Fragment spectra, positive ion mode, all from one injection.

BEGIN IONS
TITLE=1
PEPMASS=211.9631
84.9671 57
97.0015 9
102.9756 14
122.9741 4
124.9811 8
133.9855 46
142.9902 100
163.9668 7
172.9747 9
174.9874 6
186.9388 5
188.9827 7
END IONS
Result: Reads as inorganic or metal-containing ion. tR 58 s.

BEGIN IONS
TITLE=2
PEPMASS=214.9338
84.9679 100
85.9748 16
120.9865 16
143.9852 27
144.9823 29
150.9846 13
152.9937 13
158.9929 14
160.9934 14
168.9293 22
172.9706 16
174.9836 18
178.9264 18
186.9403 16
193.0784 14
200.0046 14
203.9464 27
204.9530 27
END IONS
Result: Losses from the precursor: CO to 186.9403, CH2O2 to 168.9293. tR 90 s.

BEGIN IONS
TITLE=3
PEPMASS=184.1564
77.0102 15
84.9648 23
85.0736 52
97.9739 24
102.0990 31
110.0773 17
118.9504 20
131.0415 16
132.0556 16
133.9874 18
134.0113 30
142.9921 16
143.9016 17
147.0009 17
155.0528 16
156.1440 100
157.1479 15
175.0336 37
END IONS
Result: Not annotated. tR 150 s.

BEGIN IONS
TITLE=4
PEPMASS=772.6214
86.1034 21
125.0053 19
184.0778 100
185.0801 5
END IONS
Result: Likely formula C44H86NO7P ([M+H]+, ion C44H87NO7P+). This scan alone may not settle the call. tR 210 s.
Fragment ions: 184.0778 C12H10NO+

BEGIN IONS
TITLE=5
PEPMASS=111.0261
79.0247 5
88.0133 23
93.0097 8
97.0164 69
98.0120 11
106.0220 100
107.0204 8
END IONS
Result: Best ion formula, uncertain: C6H7S+. Some main peaks are unassigned, so the spectrum may be mixed. tR 260 s.

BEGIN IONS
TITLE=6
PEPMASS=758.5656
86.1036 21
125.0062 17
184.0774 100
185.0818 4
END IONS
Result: A weak lead: PC 34:2, C42H80NO8P, [M+H]+. tR 264 s.
Fragment ions: 184.0774 C12H10NO+

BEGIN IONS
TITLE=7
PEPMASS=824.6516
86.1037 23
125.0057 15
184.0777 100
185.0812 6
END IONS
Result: A weak lead: PC O-40:4, C48H90NO7P, [M+H]+. This scan alone may not settle the call. tR 280 s.
Fragment ions: 184.0777 C12H10NO+

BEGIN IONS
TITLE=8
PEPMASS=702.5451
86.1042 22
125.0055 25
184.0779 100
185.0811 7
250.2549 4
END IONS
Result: Likely formula C39H75NO9 ([M+H]+, ion C39H76NO9+). This scan alone may not settle the call. tR 292 s.
Fragment ions: 184.0779 C12H10NO+; 250.2549 C17H32N+

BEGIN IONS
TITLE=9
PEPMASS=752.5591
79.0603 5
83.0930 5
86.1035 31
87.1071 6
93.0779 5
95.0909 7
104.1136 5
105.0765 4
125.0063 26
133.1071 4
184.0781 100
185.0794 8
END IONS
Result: Likely formula C43H78NO7P ([M+H]+, ion C43H79NO7P+). Class: Glycerophospholipids. tR 294 s.
Fragment ions: 184.0781 C12H10NO+

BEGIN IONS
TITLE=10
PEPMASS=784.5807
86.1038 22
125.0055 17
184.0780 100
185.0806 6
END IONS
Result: Likely formula C44H82NO8P ([M+H]+, ion C44H83NO8P+). Class: Glycerophospholipids. tR 302 s.
Fragment ions: 184.0780 C12H10NO+

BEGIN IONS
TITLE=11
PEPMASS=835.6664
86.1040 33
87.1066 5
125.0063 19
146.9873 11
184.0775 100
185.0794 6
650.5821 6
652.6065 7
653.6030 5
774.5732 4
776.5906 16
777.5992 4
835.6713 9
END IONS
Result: Likely the lipid SM 44:5;O2 (C49H91N2O6P, [M+H]+). tR 304 s.
Fragment ions: 184.0775 C12H10NO+; 652.6065 C44H78NO2+; 777.5992 C45H82N2O6P+ loss of C4H10; 835.6713 C49H92N2O6P+ (precursor)

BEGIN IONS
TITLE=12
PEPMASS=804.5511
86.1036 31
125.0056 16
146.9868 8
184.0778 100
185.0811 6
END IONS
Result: Likely the lipid PC 38:7 (C46H78NO8P, [M+H]+). This scan alone may not settle the call. tR 335 s.
Fragment ions: 184.0778 C12H10NO+

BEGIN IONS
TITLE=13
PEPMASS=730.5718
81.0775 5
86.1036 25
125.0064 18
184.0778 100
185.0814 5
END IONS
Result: Best ion formula, uncertain: C41H81NO7P+. tR 360 s.
Fragment ions: 184.0778 C12H10NO+

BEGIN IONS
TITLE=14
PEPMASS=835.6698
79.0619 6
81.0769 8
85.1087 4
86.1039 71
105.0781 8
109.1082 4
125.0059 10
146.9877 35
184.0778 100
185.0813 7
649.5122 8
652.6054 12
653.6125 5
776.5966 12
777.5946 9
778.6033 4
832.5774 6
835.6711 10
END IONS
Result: Likely formula C49H91N2O6P ([M+H]+, ion C49H92N2O6P+). tR 374 s.
Fragment ions: 184.0778 C12H10NO+; 649.5122 C38H70N2O4P+; 652.6054 C44H78NO2+; 776.5966 C46H83NO6P+ loss of C3H9N; 777.5946 C45H82N2O6P+ loss of C4H10; 835.6711 C49H92N2O6P+ (precursor)

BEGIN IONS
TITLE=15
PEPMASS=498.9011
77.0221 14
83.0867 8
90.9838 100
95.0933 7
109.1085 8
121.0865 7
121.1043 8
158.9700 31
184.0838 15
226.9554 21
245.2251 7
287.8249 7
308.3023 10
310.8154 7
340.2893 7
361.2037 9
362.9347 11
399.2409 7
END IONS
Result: Unassigned. tR 523 s.

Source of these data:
Organism or sample type: Mus musculus
Mass spectrometer: impact
Time: 8 weeks post-infection
Treatment: Leishmania major infection
Material: ear tissue, lesion-adjacent edge or matched edge
Extract: organic (dichloromethane:methanol 3:1)
Dataset: Leishmania major ear infection Apr 2017
Repository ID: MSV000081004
